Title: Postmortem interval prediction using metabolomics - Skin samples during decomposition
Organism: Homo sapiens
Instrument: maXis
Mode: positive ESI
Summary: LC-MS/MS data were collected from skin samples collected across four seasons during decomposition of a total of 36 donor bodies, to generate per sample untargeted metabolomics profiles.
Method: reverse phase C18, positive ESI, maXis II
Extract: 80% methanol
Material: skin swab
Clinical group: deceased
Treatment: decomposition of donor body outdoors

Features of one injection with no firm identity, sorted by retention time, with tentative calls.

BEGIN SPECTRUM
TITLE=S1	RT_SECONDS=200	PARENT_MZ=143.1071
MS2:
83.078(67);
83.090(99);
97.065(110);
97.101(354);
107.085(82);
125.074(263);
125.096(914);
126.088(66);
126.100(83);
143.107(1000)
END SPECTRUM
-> C8H15O2+; most likely C8H14O2 as [M+H]+. No structure assigned.
Structure candidates for C8H14O2 [M+H]+, most likely first: CCCC1CCCC(=O)O1 (0.11); 4,5,6-trimethyloxan-2-one, CC1CC(=O)OC(C)C1C (0.09); Cyclohexylacetic acid, O=C(O)CC1CCCCC1 (0.08); 6-ethyl-4-methyloxan-2-one, CCC1CC(C)CC(=O)O1 (0.06); gamma-Octanolactone, CCCCC1CCC(=O)O1 (0.06); not listed (0.60)
Assigned peaks: 143.107 = C8H15O2+ precursor; 125.096 = C8H13O+; 107.085 = C8H11+; 97.101 = C7H13+; 97.065 = C6H9O+

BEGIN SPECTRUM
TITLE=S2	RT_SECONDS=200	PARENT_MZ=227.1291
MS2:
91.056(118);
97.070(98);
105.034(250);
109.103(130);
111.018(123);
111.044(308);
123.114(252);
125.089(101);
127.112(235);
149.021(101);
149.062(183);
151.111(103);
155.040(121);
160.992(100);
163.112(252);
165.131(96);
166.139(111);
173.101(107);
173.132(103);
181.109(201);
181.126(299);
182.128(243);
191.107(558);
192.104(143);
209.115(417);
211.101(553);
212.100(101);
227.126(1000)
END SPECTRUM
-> Ion formula C12H19O4+; adduct and structure open. This scan alone may not settle the call.

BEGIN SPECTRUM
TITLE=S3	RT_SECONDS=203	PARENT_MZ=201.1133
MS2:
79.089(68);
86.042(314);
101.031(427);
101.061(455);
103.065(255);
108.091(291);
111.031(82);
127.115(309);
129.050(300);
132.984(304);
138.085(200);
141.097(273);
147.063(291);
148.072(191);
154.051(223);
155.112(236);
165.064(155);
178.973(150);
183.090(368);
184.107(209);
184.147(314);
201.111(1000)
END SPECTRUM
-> Ion formula C10H17O4+; adduct and structure open. This scan alone may not settle the call. Some main peaks are unassigned, so the spectrum may be mixed.

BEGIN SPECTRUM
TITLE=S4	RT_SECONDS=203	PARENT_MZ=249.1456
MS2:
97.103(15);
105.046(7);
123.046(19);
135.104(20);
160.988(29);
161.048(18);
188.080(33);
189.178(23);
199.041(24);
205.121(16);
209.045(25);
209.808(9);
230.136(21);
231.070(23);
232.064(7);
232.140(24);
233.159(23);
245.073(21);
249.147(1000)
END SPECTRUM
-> Tentative composition C15H21O3+. This scan alone may not settle the call.

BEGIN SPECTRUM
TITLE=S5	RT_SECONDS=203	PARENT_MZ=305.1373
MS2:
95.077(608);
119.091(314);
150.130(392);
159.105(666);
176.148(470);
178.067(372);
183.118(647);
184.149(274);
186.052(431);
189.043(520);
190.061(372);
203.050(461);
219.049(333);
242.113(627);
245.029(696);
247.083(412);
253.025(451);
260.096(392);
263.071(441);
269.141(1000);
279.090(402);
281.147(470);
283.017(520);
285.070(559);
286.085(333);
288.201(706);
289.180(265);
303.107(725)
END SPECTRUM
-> Tentative composition C15H22NaO5+. Another ion of the same compound would help confirm this.

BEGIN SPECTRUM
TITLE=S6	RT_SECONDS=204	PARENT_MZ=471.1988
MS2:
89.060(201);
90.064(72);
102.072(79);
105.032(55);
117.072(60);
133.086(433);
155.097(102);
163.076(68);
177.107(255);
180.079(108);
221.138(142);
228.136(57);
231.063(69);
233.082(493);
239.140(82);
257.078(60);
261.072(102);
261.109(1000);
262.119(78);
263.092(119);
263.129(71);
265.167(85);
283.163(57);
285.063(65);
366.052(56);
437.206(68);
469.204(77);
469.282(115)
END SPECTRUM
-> C24H32NaO8+; most likely C24H32O8 as [M+Na]+. No structure assigned. This scan alone may not settle the call.
Assigned peaks: 285.063 = C12H13O8+; 265.167 = C12H25O6+; 263.129 = C15H19O4+; 261.109 = C13H18NaO4+; 261.072 = C12H14NaO5+; 257.078 = C13H14NaO4+; 239.140 = C15H20NaO+; 233.082 = C13H13O4+; 221.138 = C10H21O5+; 163.076 = C10H11O2+; 133.086 = C6H13O3+; 117.072 = C9H9+; 105.032 = C5H6NaO+; 89.060 = C4H9O2+

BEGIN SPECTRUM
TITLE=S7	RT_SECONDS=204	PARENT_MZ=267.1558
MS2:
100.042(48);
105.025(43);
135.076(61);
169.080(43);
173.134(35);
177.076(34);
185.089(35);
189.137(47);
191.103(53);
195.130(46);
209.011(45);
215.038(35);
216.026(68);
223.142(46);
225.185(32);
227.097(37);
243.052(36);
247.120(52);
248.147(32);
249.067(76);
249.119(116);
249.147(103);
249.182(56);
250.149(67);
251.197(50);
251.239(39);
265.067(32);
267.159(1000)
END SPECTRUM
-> Tentative composition C15H23O4+. This scan alone may not settle the call.

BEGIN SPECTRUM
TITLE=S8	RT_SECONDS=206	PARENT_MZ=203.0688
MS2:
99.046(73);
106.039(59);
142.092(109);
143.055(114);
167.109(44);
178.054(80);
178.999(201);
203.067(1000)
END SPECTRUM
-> Tentative composition C10H12NaO3+. Another ion of the same compound would help confirm this.

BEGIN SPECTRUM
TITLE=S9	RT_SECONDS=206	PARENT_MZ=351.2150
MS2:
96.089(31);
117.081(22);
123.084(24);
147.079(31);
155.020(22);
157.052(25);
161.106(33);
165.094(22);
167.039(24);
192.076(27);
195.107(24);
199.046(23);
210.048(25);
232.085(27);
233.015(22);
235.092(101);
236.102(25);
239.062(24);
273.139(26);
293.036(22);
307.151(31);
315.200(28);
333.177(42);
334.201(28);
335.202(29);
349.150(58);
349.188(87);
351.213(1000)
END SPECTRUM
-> Tentative composition C18H32NaO5+. Another ion of the same compound would help confirm this.

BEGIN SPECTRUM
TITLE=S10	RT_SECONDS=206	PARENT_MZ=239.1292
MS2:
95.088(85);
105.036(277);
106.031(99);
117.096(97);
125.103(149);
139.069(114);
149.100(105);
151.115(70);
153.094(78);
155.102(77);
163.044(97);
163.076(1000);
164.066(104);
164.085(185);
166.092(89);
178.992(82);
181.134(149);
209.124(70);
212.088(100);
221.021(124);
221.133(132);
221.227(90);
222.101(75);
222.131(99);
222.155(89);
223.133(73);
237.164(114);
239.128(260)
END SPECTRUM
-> Tentative composition C13H19O4+. This scan alone may not settle the call.

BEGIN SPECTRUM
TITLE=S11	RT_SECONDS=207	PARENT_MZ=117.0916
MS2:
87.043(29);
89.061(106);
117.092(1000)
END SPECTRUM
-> C6H13O2+; most likely C6H12O2 as [M+H]+. No structure assigned.
Structure candidates for C6H12O2 [M+H]+, most likely first: Ethyl isobutyrate, CCOC(=O)C(C)C (0.23); Methyl (R)-2-methylbutanoate, CCC(C)C(=O)OC (0.07); Methyl pentanoate, CCCCC(=O)OC (0.07); CCC(C)CC(=O)O (0.06); Butyl acetate, CCCCOC(C)=O (0.05); not listed (0.52)
Assigned peaks: 117.092 = C6H13O2+ precursor; 89.061 = C4H9O2+; 87.043 = C4H7O2+

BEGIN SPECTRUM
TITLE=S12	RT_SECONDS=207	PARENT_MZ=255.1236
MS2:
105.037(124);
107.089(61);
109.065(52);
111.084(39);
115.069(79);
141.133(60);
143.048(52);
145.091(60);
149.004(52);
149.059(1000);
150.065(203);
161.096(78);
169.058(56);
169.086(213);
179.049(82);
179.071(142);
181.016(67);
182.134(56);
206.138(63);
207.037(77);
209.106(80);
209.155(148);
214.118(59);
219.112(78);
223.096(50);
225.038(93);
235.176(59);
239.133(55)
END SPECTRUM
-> Tentative composition C13H19O5+. This scan alone may not settle the call.
Assigned peaks: 223.096 = C12H15O4+; 179.071 = C10H11O3+; 169.086 = C9H13O3+; 161.096 = C11H13O+; 149.059 = C9H9O2+; 143.048 = C10H7O+; 109.065 = C7H9O+

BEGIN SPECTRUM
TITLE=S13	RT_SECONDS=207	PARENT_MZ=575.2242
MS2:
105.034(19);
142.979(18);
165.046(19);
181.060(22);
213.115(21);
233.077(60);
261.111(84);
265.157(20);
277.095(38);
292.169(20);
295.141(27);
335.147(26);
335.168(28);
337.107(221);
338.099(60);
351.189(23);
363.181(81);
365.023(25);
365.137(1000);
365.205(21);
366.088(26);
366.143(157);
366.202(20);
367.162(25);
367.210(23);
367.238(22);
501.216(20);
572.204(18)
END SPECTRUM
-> C31H36NaO9+; most likely C31H36O9 as [M+Na]+. No structure assigned. This scan alone may not settle the call.
Assigned peaks: 233.077 = C11H14NaO4+

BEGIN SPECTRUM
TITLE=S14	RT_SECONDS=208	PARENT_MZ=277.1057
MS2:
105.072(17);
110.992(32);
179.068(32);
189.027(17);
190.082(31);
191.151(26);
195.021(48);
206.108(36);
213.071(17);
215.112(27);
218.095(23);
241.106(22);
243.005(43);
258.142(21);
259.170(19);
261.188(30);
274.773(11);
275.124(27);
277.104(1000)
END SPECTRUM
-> Ion formula C13H18NaO5+; adduct and structure open. Another ion of the same compound would help confirm this.

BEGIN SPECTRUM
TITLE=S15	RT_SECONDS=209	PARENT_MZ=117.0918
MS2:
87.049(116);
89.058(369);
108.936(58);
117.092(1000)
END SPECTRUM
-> C6H13O2+; most likely C6H12O2 as [M+H]+. No structure assigned. This scan alone may not settle the call.
Structure candidates for C6H12O2 [M+H]+, most likely first: ethyl butanoate, CCCC(=O)OCC (0.23); Butyl acetate, CCCCOC(C)=O (0.12); Ethyl isobutyrate, CCOC(=O)C(C)C (0.11); not listed (0.54)
Assigned peaks: 117.092 = C6H13O2+ precursor; 89.058 = C4H9O2+

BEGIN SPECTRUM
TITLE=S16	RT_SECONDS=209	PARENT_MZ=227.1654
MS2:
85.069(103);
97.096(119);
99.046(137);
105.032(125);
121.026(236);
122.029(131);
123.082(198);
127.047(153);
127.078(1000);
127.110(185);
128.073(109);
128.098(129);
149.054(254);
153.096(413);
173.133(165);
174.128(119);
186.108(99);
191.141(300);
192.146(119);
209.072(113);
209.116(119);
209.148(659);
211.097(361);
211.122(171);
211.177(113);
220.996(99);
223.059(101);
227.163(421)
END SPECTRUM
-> Tentative composition C13H23O3+. This scan alone may not settle the call. Some main peaks are unassigned, so the spectrum may be mixed.

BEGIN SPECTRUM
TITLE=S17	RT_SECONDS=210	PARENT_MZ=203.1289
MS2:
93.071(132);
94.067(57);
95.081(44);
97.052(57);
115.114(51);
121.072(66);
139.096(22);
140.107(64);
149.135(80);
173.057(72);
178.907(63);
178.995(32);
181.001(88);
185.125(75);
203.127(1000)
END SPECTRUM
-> Ion formula C10H19O4+; adduct and structure open. This scan alone may not settle the call.

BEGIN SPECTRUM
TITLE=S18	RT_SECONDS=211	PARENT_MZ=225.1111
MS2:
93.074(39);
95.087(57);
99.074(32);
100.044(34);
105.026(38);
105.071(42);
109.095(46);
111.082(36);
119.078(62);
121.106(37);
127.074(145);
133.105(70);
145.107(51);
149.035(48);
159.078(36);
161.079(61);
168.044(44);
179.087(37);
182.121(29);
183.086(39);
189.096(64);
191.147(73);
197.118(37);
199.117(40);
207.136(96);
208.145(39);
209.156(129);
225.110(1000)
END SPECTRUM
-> Ion formula C12H17O4+; adduct and structure open. This scan alone may not settle the call.

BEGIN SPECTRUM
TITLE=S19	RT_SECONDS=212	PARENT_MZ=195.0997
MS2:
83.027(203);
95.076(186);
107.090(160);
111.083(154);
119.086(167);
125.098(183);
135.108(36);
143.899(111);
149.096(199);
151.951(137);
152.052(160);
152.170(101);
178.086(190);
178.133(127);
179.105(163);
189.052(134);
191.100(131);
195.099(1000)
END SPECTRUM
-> Tentative composition C11H15O3+. This scan alone may not settle the call.
